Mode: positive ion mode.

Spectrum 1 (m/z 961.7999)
59.0628 ... 4
876.7144 ... 11
901.7255 ... 11 "C59H97O6+"
903.6836 ... 1
903.7359 ... 6
917.7285 ... 1 "C58H97N2O6+"
926.7886 ... 1
944.7875 ... 1
944.8403 ... 1
961.7975 ... 100 "C61H105N2O6+ (precursor)"
ID: Best ion formula, uncertain: C61H105N2O6+. Another ion of the same compound would help confirm this. tR 605 s.

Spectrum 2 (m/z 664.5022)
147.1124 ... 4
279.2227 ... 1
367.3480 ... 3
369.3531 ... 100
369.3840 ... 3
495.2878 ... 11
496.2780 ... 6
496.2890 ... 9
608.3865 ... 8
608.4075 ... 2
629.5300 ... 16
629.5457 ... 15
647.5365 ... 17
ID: Best ion formula, uncertain: C39H70NO5S+. This scan alone may not settle the call. tR 642 s.

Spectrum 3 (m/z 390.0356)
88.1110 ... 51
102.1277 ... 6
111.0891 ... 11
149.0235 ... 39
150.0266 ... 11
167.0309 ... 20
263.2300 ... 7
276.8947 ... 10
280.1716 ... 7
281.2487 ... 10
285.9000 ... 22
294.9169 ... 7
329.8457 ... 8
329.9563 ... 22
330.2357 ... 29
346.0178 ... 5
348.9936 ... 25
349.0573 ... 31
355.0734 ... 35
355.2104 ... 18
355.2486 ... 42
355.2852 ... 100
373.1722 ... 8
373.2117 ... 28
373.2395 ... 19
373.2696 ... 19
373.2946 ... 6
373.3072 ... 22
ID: By mass alone: 102.1277 C6H16N+, 88.1110 C5H14N+. No formula scored well. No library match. tR 725 s.

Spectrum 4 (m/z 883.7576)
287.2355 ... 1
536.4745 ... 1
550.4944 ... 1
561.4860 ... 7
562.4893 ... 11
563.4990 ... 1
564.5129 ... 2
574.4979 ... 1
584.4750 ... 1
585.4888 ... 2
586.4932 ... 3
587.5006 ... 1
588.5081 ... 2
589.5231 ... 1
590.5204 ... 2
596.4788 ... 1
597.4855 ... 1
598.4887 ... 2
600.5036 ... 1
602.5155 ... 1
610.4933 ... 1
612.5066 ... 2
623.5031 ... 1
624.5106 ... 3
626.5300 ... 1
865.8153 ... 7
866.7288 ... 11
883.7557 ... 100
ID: Best ion formula, uncertain: C56H100NO6+. The selected precursor is its M+1 isotope peak. tR 602 s.

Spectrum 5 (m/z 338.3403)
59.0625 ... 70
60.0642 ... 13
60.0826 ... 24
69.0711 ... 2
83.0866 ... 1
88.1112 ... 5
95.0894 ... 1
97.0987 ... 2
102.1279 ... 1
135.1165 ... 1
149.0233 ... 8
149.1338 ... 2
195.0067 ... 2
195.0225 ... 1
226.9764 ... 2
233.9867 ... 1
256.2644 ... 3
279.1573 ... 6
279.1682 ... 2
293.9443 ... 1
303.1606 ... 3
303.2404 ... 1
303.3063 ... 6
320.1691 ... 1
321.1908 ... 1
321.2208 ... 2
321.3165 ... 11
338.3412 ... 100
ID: Ion formula C22H44NO+; adduct and structure open. This scan alone may not settle the call. tR 721 s.

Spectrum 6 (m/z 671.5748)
135.1178 ... 1
147.1162 ... 1
161.1312 ... 1
243.2111 ... 1
259.2426 ... 1
287.2681 ... 1
303.2291 ... 3 "C18H32NaO2+"
369.3508 ... 24
370.3544 ... 34
372.3855 ... 1
669.4226 ... 1
671.5750 ... 100 "C45H76NaO2+ (precursor)"
ID: Tentatively the lipid CE 18:2 (C45H76O2, [M+Na]+). tR 675 s.

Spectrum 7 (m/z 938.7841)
88.1125 ... 3
341.2995 ... 1
549.4984 ... 1
577.5182 ... 1 "C37H69O4+"
593.5125 ... 1
597.4869 ... 1 "C39H65O4+"
599.5048 ... 1
603.5341 ... 1
617.5154 ... 2
623.5067 ... 3
625.5162 ... 3 "C41H69O4+"
627.5305 ... 19 "C41H71O4+"
629.5576 ... 1
637.4894 ... 1
651.5387 ... 1
665.5195 ... 1
903.7520 ... 1
921.7583 ... 11 "C59H101O7+"
938.7834 ... 100 "C59H104NO7+ (precursor)"
ID: Best ion formula, uncertain: C59H104NO7+. tR 600 s.

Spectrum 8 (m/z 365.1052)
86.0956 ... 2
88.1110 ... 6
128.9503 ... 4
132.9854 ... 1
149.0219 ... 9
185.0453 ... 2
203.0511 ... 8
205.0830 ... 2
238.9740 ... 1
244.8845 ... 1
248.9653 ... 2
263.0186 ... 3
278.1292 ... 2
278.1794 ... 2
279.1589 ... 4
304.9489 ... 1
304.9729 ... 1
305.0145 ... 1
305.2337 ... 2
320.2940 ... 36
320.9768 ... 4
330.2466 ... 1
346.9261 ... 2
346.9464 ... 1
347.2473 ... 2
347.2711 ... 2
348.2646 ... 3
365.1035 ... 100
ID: Mass differences fit C6H10O5 to 203.0511. By mass alone: 88.1110 C5H14N+. No formula scored well. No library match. tR 718 s.

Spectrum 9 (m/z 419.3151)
57.0715 ... 4
59.0638 ... 2
71.0866 ... 8
85.1011 ... 7 "C6H13+"
88.1122 ... 4
89.1150 ... 3
127.1472 ... 12 "C9H19+"
141.1026 ... 2
149.0230 ... 52 "C8H5O3+"
167.0349 ... 3
170.1230 ... 2
186.9931 ... 3
232.9843 ... 5
254.9732 ... 3
275.1630 ... 12 "C17H23O3+"
287.0210 ... 3
293.1671 ... 4
293.1803 ... 5
298.9371 ... 2
301.1384 ... 10
314.9813 ... 4
358.9499 ... 8
359.1445 ... 3
374.9951 ... 4
384.2794 ... 3
402.2394 ... 3
402.3426 ... 5
419.3122 ... 100 "C26H43O4+ (precursor)"
ID: Best ion formula, uncertain: C26H43O4+. Another ion of the same compound would help confirm this. tR 713 s.

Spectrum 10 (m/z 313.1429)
65.0397 ... 2
81.0701 ... 1
88.1129 ... 1
91.0546 ... 75 "C7H7+"
105.0288 ... 5
121.0285 ... 2
149.0227 ... 100 "C8H5O3+"
187.0325 ... 3
205.0856 ... 32 "C12H13O3+"
212.1314 ... 1
222.1183 ... 1
226.9896 ... 4
227.9975 ... 1
239.0700 ... 5 "C15H11O3+"
244.9536 ... 1
253.2188 ... 1
263.2369 ... 1
269.0339 ... 12
281.2478 ... 2
296.1958 ... 4
313.1436 ... 61 "C19H21O4+ (precursor)"
ID: [M+H]+ of C19H20O4; probably Benzyl butyl phthalate, CCCCOC(=O)c1ccccc1C(=O)OCc1ccccc1 or a near isomer. Likely class: Benzene and substituted derivatives. tR 745 s.
Ranked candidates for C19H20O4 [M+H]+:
  Benzyl butyl phthalate, CCCCOC(=O)c1ccccc1C(=O)OCc1ccccc1 (0.44)
  not listed (0.56)

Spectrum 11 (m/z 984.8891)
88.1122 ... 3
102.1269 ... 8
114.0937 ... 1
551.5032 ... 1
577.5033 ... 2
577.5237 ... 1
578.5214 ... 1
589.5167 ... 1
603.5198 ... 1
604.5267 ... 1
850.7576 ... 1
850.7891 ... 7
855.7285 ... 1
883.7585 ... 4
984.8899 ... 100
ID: By mass alone: 102.1269 C6H16N+, 88.1122 C5H14N+. No formula scored well. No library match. tR 633 s.

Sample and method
Sample origin: Homo sapiens
Sample metadata: method: positive mode QTOF; treatment: subcutaneous leptin; clinical group: fatty liver disease (NAFLD); time: 1 month; material: serum
Data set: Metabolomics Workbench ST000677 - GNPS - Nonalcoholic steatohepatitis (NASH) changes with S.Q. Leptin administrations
